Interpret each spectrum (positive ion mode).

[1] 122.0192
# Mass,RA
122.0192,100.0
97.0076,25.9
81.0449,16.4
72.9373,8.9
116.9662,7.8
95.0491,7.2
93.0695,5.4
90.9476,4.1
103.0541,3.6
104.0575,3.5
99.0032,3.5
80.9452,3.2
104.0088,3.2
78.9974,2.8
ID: Losses from the precursor: H2O to 104.0088. Formula: undetermined. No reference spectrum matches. tR 47 s.

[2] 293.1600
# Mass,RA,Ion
70.0654,100.0,C4H8N+
112.0868,59.0,C5H10N3+
293.1587,31.0,C14H21N4O3+ precursor
84.0808,5.1,C5H10N+
72.0809,4.2,C4H10N+
120.0810,3.5,
155.1185,3.3,
207.0763,3.2,
276.1229,3.1,
86.0968,2.8,
242.2845,2.7,
120.9619,2.7,
88.0394,2.5,
230.7368,2.5,
ID: Tentative composition C14H21N4O3+. (p = 0.58). tR 56 s.

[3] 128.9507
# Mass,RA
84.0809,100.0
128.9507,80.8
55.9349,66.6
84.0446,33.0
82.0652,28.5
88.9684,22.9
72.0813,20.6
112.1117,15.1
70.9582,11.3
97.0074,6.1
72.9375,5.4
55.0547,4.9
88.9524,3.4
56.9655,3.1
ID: Reads as inorganic or metal-containing ion. (p = 0.80). tR 53 s.

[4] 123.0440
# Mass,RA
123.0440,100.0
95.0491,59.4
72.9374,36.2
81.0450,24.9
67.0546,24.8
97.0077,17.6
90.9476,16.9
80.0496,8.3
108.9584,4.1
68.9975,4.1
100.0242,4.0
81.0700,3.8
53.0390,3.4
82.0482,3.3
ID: Ion C7H7O2+, likely [M+H]+ of C7H6O2; structure open. tR 42 s.

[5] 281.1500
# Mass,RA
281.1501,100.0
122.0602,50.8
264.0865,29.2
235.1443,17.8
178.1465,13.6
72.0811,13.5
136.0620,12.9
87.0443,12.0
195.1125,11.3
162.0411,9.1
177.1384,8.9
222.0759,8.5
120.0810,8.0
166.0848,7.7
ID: Losses from the precursor: CH2O2 to 235.1443, C3H9N to 222.0759. By mass alone: 136.0620 C5H6N5+, 122.0602 C7H8NO+, 120.0810 C8H10N+, 87.0443 C4H7O2+, 72.0811 C4H10N+. Possible markers: 136.0620 (protonated adenine), 120.0810 (phenylalanine immonium). Formula: undetermined. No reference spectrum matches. tR 46 s.

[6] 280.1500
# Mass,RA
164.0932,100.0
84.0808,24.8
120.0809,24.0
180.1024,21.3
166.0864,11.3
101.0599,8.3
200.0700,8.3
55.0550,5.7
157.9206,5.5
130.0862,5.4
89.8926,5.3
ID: By mass alone: 164.0932 C7H10N5+, 130.0862 C6H12NO2+, 101.0599 C5H9O2+, 84.0808 C5H10N+. Possible markers: 84.0808 (lysine or pipecolate immonium). Formula: undetermined. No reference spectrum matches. tR 58 s.

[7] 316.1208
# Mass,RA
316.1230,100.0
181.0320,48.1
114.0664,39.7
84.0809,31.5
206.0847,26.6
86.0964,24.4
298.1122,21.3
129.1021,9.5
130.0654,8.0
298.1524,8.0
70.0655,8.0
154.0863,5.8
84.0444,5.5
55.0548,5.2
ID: By mass alone: 154.0863 C8H12NO2+, 130.0654 C9H8N+, 114.0664 C4H8N3O+, 86.0964 C5H12N+, 84.0809 C5H10N+, 84.0444 C4H6NO+, 70.0655 C4H8N+, 55.0548 C4H7+. Possible markers: 130.0654 (indole methylene), 86.0964 (leucine or isoleucine immonium), 84.0809 (lysine or pipecolate immonium). Formula: undetermined. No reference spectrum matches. tR 43 s.

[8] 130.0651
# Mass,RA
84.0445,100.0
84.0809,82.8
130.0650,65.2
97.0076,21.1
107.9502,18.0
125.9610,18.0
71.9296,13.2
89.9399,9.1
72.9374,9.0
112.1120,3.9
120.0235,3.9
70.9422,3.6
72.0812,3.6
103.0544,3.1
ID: Tentative composition C9H8N+. Possibly formed in the source. Some main peaks are unassigned, so the spectrum may be mixed. tR 54 s.

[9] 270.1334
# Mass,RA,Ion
270.1329,100.0,C13H20NO5+ precursor
211.1441,47.8,
224.1281,30.7,C12H18NO3+ (loss of CH2O2)
140.0705,29.1,C7H10NO2+
183.1493,14.4,
85.0649,13.5,C5H9O+
253.1663,7.3,
98.0600,3.5,C5H8NO+
125.0470,2.8,
70.0655,2.8,C4H8N+
84.0806,2.3,C5H10N+
60.0561,1.4,
110.0711,1.3,
67.0546,1.2,
ID: Tentative composition C13H20NO5+. A better scan would help confirm this. (p = 0.86). tR 47 s.
Structure candidates for C13H19NO5 [M+H]+, most likely first: CC(C)C1C(=O)OC1C(=O)NC(CC1CC1)C(=O)O 16%; CC(C=O)CCC(=O)OCCN1C(=O)CC(C)C1=O 8%; CC(C)C1C(=O)OC1C(=O)NC(C(=O)O)C1CCC1 4%; something else 72%

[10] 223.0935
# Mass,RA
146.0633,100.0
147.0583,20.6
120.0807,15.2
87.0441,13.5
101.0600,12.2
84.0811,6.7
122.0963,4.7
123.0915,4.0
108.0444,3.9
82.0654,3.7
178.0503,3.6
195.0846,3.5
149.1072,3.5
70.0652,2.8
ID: By mass alone: 120.0807 C8H10N+, 101.0600 C5H9O2+, 87.0441 C4H7O2+. Possible markers: 120.0807 (phenylalanine immonium). Ranked ion formulas (unconfirmed): C8H19N2OS2+ (score 0.11, explains 66%). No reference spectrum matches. tR 44 s.

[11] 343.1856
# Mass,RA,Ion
343.1881,100.0,C17H23N6O2+ precursor
284.1388,52.2,C16H18N3O2+ (loss of CH5N3)
70.0655,32.7,C4H8N+
130.0651,26.9,C9H8N+
155.0812,23.0,C7H11N2O2+
129.1021,13.0,C6H13N2O+
153.0663,11.5,C7H9N2O2+
84.0810,11.0,C5H10N+
326.1617,7.8,C17H20N5O2+ (loss of NH3)
338.9846,6.3,
277.8898,5.8,
110.0072,5.5,
198.0359,5.4,
103.0927,5.4,
ID: Tentatively NC(N)=NCCCC1NC(=O)C(Cc2c[nH]c3ccccc23)NC1=O or a related isomer (C17H22N6O2, [M+H]+). Likely class: Indoles and derivatives. (p = 0.52). tR 55 s.
Structure candidates for C17H22N6O2 [M+H]+, most likely first: NC(N)=NCCCC1NC(=O)C(Cc2c[nH]c3ccccc23)NC1=O 52%; something else 48%

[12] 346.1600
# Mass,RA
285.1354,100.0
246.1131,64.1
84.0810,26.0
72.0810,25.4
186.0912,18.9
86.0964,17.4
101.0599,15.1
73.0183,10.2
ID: By mass alone: 101.0599 C5H9O2+, 86.0964 C5H12N+, 84.0810 C5H10N+, 72.0810 C4H10N+. Possible markers: 86.0964 (leucine or isoleucine immonium), 84.0810 (lysine or pipecolate immonium). Formula: undetermined. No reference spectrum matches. tR 49 s.

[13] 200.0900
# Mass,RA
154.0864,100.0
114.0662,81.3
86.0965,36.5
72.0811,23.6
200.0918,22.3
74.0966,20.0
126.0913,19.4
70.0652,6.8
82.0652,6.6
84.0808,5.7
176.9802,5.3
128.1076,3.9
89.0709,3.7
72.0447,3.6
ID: Tentative composition C7H15NNaO4+. This ion alone may not settle the call. tR 52 s.

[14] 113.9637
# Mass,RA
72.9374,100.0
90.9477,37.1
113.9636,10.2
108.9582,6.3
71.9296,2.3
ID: Probably not a sample metabolite as such: iron adduct ion, FeC2H4NO+. (p = 0.97). tR 59 s.

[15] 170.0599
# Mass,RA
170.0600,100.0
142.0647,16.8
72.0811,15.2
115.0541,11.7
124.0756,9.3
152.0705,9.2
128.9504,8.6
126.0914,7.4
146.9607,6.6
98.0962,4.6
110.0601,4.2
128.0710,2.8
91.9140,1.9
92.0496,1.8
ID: Composition C11H8NO+; not identified further. Possibly formed in the source. tR 52 s.

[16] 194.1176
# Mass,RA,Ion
194.1175,100.0,C11H16NO2+ precursor
135.0441,64.2,C8H7O2+ (loss of C3H9N)
58.0656,18.7,C3H8N+
148.1121,10.8,C10H14N+ (loss of CH2O2)
87.0441,6.1,C4H7O2+
108.0443,6.0,C6H6NO+ (loss of C5H10O)
188.9247,4.9,
80.0497,4.5,C5H6N+
166.0864,2.5,
148.0757,2.2,
107.0491,2.0,
84.0810,1.7,
165.0648,1.4,
121.0649,1.3,
ID: [M]+ of C11H16NO2; best candidate, uncertain: (4-carboxyphenyl)methyl-trimethylazanium, C[N+](C)(C)Cc1ccc(C(=O)O)cc1. (p = 0.54). tR 39 s.
Structure candidates for C11H16NO2 [M]+, most likely first: (4-carboxyphenyl)methyl-trimethylazanium, C[N+](C)(C)Cc1ccc(C(=O)O)cc1 54%; (3-carboxyphenyl)methyl-trimethylazanium, C[N+](C)(C)Cc1cccc(C(=O)O)c1 6%; something else 40%

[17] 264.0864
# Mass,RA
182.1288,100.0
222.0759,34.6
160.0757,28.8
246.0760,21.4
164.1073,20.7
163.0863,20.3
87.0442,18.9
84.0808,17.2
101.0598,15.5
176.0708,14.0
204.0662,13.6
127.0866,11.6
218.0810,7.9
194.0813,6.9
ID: Losses from the precursor: H2O to 246.0760, C2H2O to 222.0759, C2H4O2 to 204.0662. By mass alone: 164.1073 C10H14NO+, 127.0866 C6H11N2O+, 101.0598 C5H9O2+, 87.0442 C4H7O2+, 84.0808 C5H10N+. Possible markers: 84.0808 (lysine or pipecolate immonium). Formula: undetermined. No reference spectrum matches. tR 42 s.

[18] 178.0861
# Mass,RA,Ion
178.0854,100.0,C10H12NO2+ precursor
160.0393,67.5,
119.0491,33.7,C8H7O+ (loss of C2H5NO)
132.0444,30.5,C8H6NO+ (loss of C2H6O)
172.9522,29.9,
132.0810,26.3,C9H10N+ (loss of CH2O2)
150.0917,24.2,C9H12NO+ (loss of CO)
108.0446,11.8,C6H6NO+ (loss of C4H6O)
91.0542,10.6,C7H7+ (loss of C3H5NO2)
58.0655,9.0,C3H8N+
106.0656,8.6,C7H8N+ (loss of C3H4O2)
108.0808,7.9,C7H10N+ (loss of C3H2O2)
133.1017,7.4,
84.0814,6.5,
ID: Composition C10H12NO2+; not identified further. (p = 0.98). tR 44 s.

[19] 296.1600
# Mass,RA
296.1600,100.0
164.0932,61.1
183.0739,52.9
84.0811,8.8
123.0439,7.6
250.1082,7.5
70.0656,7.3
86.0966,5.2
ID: Tentative composition C14H22N3O4+. This ion alone may not settle the call. tR 54 s.

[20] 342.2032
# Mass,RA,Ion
342.2025,100.0,C16H28N3O5+ precursor
110.0714,67.8,C5H8N3+
156.0770,31.1,C6H10N3O2+
296.1954,23.8,
84.0809,10.5,C5H10N+
95.0605,10.3,C5H7N2+
70.0655,5.0,C4H8N+
112.0869,4.3,C5H10N3+
116.0706,3.8,C5H10NO2+
129.1031,3.2,C6H13N2O+
158.8470,2.8,
167.1867,2.8,
86.0967,2.8,C5H12N+
308.2640,2.5,
ID: Ion C16H28N3O5+, likely [M+H]+ of C16H27N3O5; structure open. Likely class: Carboxylic acids and derivatives. (p = 0.88). tR 40 s.
Structure candidates for C16H27N3O5 [M+H]+, most likely first: O=C(CC(O)CCCCCCCO)NC(Cc1cnc[nH]1)C(=O)O (in silico) 16%; something else 84%

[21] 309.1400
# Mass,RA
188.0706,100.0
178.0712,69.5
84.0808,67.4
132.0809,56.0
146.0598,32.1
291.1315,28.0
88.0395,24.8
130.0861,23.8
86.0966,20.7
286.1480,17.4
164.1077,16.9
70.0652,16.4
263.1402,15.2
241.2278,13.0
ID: By mass alone: 132.0809 C9H10N+, 130.0861 C6H12NO2+, 88.0395 C3H6NO2+, 86.0966 C5H12N+, 84.0808 C5H10N+, 70.0652 C4H8N+. Possible markers: 86.0966 (leucine or isoleucine immonium), 84.0808 (lysine or pipecolate immonium), 70.0652 (proline immonium). Formula: undetermined. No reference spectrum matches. tR 44 s.

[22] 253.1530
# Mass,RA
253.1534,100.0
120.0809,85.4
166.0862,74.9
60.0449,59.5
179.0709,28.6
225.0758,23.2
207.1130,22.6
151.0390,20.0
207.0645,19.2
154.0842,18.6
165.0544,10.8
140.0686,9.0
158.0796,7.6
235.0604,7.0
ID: By mass alone: 120.0809 C8H10N+, 60.0449 C2H6NO+. Possible markers: 120.0809 (phenylalanine immonium). Formula: undetermined. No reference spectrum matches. tR 48 s.

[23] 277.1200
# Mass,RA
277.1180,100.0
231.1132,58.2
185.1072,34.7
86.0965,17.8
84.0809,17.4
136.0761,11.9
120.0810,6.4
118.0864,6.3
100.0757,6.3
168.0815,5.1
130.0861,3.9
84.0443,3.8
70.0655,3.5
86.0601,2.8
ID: By mass alone: 136.0761 C8H10NO+, 130.0861 C6H12NO2+, 120.0810 C8H10N+, 118.0864 C5H12NO2+, 100.0757 C5H10NO+, 86.0965 C5H12N+, 84.0809 C5H10N+, 84.0443 C4H6NO+, 70.0655 C4H8N+. Possible markers: 136.0761 (tyrosine immonium), 86.0965 (leucine or isoleucine immonium), 84.0809 (lysine or pipecolate immonium). Formula: undetermined. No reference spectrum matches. tR 43 s.

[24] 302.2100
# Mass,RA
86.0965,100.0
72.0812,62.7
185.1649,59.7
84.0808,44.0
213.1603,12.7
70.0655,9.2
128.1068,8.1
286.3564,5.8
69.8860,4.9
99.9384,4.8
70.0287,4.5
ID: By mass alone: 128.1068 C7H14NO+, 86.0965 C5H12N+, 84.0808 C5H10N+, 72.0812 C4H10N+, 70.0655 C4H8N+. Possible markers: 86.0965 (leucine or isoleucine immonium), 84.0808 (lysine or pipecolate immonium). Formula: undetermined. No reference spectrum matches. tR 41 s.

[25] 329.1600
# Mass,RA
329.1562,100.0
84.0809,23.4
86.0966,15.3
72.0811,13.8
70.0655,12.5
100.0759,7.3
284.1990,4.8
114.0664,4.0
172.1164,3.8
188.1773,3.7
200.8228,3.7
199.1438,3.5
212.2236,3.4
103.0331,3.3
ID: Ranked ion formulas (unconfirmed): C17H21N4O3+ (score 0.78, explains 70%). The first would be C17H20N4O3 as [M+H]+. Assuming C17H21N4O3+: fragments: 114.0664 C4H8N3O+, 100.0759 C5H10NO+, 86.0966 C5H12N+, 84.0809 C5H10N+, 72.0811 C4H10N+, 70.0655 C4H8N+. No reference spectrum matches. tR 42 s.

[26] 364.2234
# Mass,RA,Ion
364.2248,100.0,C19H30N3O4+ precursor
167.1069,69.4,C10H15O2+
121.1014,22.2,C9H13+
318.2181,19.5,C18H28N3O2+ (loss of CH2O2)
84.0809,17.6,C5H10N+
86.0964,8.6,C5H12N+
70.0655,7.9,C4H8N+
114.0662,7.8,C4H8N3O+
129.1023,6.9,C6H13N2O+
156.0772,6.3,C6H10N3O2+
110.0712,5.3,C5H8N3+
275.0202,4.3,
154.0472,4.0,
259.2318,3.9,
ID: Tentative composition C19H30N3O4+. A better scan would help confirm this. (p = 0.78). tR 39 s.

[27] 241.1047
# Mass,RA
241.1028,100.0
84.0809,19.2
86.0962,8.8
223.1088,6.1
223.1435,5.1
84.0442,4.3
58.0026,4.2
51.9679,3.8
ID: By mass alone: 86.0962 C5H12N+, 84.0809 C5H10N+, 84.0442 C4H6NO+. Possible markers: 86.0962 (leucine or isoleucine immonium), 84.0809 (lysine or pipecolate immonium), 84.0442 (glutamate or glutamine fragment). Formula: undetermined. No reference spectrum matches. tR 52 s.

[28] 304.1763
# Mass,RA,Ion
245.1283,100.0,C14H17N2O2+ (loss of CH5N3)
304.1764,96.0,C15H22N5O2+ precursor
217.1338,33.8,C13H17N2O+ (loss of C2H5N3O)
287.1497,11.7,C15H19N4O2+ (loss of NH3)
98.0601,10.4,C5H8NO+
244.1442,6.8,C14H18N3O+ (loss of CH4N2O)
120.0809,6.8,C8H10N+
200.1065,6.8,C13H14NO+
246.1319,5.1,
84.0808,5.0,C5H10N+
70.0655,4.9,C4H8N+
175.0866,3.9,
91.0544,2.3,
216.1497,2.2,
ID: Likely N=C(N)NCCCC1NC(=O)C(Cc2ccccc2)NC1=O or a close isomer (C15H21N5O2, [M+H]+). Likely class: Carboxylic acids and derivatives. (p = 0.75). tR 44 s.
Structure candidates for C15H21N5O2 [M+H]+, most likely first: N=C(N)NCCCC1NC(=O)C(Cc2ccccc2)NC1=O 75%; something else 25%

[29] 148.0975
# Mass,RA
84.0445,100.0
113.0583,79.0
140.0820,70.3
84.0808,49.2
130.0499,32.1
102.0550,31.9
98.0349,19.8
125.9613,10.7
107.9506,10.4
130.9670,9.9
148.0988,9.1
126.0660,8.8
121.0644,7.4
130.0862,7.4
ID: Losses from the precursor: C2H6O to 102.0550, CH2O2 + H2O to 84.0808. By mass alone: 130.0862 C6H12NO2+, 102.0550 C4H8NO2+, 84.0808 C5H10N+. Possible markers: 84.0808 (lysine or pipecolate immonium). Formula: undetermined. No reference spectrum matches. tR 58 s.

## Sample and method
Source: Mus musculus
Acquired on: Q Exactive
Treatment: vehicle (borate-buffered saline)
Social defeat: SHC
Method: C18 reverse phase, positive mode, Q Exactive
Latitude and longitude as deposited: 40.10 N, 107.25 W
Material: feces
Setting: normal light:dark cycle
Time: day -1
Strain: C57BL/6N
Dataset: ONR Primary - Stool
Tags: GNPS, stool, sleep, metabolomics
Accession: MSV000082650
